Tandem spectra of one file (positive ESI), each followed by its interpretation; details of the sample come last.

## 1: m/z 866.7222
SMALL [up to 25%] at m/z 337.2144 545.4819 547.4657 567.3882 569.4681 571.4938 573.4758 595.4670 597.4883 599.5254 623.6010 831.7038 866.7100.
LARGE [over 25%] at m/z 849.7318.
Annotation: The ion is C55H96NO6+. RT = 1564 s

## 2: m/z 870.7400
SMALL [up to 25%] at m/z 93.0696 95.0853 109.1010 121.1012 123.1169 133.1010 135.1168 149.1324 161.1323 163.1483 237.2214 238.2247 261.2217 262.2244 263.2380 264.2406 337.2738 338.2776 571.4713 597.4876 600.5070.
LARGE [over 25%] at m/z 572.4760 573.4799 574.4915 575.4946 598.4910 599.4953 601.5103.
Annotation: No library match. No formula scored well. Fragments with one fitting formula: 163.1483 C12H19+, 161.1323 C12H17+, 149.1324 C11H17+, 135.1168 C10H15+, 133.1010 C10H13+, 123.1169 C9H15+, 121.1012 C9H13+, 109.1010 C8H13+, 95.0853 C7H11+, 93.0696 C7H9+. RT = 1583 s

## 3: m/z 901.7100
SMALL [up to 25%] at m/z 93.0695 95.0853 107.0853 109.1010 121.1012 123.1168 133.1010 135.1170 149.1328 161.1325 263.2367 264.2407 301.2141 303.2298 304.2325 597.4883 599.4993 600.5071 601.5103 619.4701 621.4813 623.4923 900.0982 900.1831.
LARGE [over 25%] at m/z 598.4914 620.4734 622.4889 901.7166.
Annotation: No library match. No formula scored well. Fragments with one fitting formula: 121.1012 C9H13+, 109.1010 C8H13+, 95.0853 C7H11+. RT = 1587 s

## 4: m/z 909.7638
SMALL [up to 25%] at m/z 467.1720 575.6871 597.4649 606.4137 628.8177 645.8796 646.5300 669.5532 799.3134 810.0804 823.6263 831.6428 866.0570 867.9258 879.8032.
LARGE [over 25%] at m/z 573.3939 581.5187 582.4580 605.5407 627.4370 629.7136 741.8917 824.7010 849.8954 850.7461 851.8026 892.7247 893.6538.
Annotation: Tentative composition C57H101N2O6+. This ion alone may not settle the call. RT = 1582 s

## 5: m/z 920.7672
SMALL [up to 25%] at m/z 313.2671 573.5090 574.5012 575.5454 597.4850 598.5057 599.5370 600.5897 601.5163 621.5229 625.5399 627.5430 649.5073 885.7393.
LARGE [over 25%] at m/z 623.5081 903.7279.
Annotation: The ion is C59H102NO6+. RT = 1596 s

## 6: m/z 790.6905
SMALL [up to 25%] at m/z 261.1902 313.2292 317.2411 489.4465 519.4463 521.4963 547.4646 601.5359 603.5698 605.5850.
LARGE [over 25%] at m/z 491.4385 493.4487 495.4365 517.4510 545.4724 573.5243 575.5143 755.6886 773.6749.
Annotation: The ion is C49H92NO6+. This scan alone may not settle the call. RT = 1573 s

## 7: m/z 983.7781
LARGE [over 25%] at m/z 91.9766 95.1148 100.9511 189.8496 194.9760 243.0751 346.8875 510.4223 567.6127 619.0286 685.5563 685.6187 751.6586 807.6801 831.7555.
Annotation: Tentative composition C63H103N2O6+. This ion alone may not settle the call. RT = 1570 s

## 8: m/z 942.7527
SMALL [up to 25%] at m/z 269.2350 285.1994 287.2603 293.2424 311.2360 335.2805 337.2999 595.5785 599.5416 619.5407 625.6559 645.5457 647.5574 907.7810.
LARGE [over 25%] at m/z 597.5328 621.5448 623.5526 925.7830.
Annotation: Tentative composition C61H100NO6+. (p = 0.54). RT = 1565 s.
Peak formulas, by exact mass: 621.5448: C39H73O5+ | 645.5457: C41H73O5+

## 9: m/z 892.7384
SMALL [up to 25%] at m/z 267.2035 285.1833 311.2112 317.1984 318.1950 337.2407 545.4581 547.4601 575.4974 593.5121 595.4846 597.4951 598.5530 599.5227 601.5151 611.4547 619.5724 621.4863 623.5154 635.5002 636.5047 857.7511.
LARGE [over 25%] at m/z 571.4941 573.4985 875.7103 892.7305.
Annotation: Tentative composition C57H98NO6+. (p = 0.84). RT = 1579 s.
Peak formulas, by exact mass: 317.1984: C19H27NO3+• | 547.4601: C34H61NO4+• | 571.4941: C34H67O6+ | 593.5121: C37H69O5+ | 599.5227: C36H71O6+ | 621.4863: C41H65O4+ | 875.7103: C57H95O6+ (NH3 lost) | 892.7305: C57H98NO6+ precursor

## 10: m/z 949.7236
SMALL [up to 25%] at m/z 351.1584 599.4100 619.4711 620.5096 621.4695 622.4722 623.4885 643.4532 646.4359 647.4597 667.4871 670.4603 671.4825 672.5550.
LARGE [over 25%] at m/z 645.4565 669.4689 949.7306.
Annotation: The ion is C61H98NaO6+. This scan alone may not settle the call. RT = 1590 s

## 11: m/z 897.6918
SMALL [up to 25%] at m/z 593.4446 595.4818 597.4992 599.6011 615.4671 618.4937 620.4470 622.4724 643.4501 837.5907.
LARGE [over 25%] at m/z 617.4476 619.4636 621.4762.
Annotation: The ion is C57H94NaO6+. This scan alone may not settle the call. RT = 1568 s

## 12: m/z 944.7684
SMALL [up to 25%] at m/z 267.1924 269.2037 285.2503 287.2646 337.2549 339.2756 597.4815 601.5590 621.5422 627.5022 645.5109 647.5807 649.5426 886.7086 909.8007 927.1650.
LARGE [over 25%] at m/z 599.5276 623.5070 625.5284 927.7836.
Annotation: Tentative composition C61H102NO6+. (p = 0.85). RT = 1600 s.
Peak formulas, by exact mass: 599.5276: C39H69NO3+• | 623.5070: C44H65NO+•

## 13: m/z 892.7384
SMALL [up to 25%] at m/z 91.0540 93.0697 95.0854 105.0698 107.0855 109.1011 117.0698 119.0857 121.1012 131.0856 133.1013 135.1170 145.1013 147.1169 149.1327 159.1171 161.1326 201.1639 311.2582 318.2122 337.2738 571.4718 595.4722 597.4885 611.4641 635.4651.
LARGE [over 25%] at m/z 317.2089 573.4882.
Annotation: The ion is C57H98NO6+. (p = 0.91). RT = 1578 s.
Peak formulas, by exact mass: 91.0540: C7H7+ | 93.0697: C7H9+ | 95.0854: C7H11+ | 105.0698: C8H9+ | 107.0855: C8H11+ | 109.1011: C8H13+ | 117.0698: C9H9+ | 119.0857: C9H11+ | 121.1012: C9H13+ | 131.0856: C10H11+ | 133.1013: C10H13+ | 135.1170: C10H15+ | 145.1013: C11H13+ | 147.1169: C11H15+ | 149.1327: C11H17+ | 159.1171: C12H15+ | 161.1326: C12H17+ | 201.1639: C15H21+ | 311.2582: C19H35O3+ | 337.2738: C21H37O3+ | 571.4718: C37H63O4+ | 573.4882: C37H65O4+ | 595.4722: C39H63O4+ | 597.4885: C39H65O4+ | 635.4651: C41H63O5+

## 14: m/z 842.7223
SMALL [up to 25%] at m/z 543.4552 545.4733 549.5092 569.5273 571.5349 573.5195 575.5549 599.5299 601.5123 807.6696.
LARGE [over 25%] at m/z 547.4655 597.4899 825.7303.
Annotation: The ion is C53H96NO6+. Much of the strong signal is not assigned to this ion. RT = 1586 s

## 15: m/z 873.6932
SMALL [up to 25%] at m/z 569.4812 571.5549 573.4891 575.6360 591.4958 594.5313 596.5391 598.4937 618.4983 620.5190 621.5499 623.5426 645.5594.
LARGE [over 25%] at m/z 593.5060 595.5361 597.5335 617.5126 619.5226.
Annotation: The ion is C55H94NaO6+. This scan alone may not settle the call. RT = 1593 s

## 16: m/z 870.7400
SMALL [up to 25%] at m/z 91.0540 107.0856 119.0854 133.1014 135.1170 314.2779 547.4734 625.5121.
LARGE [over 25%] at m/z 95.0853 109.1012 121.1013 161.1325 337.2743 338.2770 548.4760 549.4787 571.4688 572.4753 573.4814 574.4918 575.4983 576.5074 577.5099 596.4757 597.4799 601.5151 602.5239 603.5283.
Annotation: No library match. No formula scored well. Fragments with one fitting formula: 161.1325 C12H17+, 135.1170 C10H15+, 133.1014 C10H13+, 121.1013 C9H13+, 119.0854 C9H11+, 109.1012 C8H13+, 107.0856 C8H11+, 95.0853 C7H11+, 91.0540 C7H7+. Often a marker: 91.0540 (benzyl or tropylium); isomers are possible. RT = 1597 s

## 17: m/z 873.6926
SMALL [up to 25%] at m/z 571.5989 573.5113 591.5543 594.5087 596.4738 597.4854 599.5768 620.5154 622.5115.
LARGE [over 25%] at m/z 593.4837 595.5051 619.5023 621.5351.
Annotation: The ion is C55H94NaO6+. This scan alone may not settle the call. RT = 1583 s

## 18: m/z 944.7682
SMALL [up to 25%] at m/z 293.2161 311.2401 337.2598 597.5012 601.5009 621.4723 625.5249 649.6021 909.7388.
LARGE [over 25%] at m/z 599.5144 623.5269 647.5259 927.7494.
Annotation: Tentative composition C61H102NO6+. RT = 1590 s

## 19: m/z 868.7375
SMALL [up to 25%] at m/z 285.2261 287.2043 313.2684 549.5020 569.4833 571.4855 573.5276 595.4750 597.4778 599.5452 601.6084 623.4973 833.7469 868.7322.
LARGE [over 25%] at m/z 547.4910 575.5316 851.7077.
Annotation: The ion is C55H98NO6+. RT = 1599 s

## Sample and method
Organism: Homo sapiens
Mass spectrometer: LTQ Velos ETD
Sample: method: LC-MS/MS lipidomics, positive mode; clinical group: undiagnosed disease network participant (proband or relative); material: blood plasma
Study: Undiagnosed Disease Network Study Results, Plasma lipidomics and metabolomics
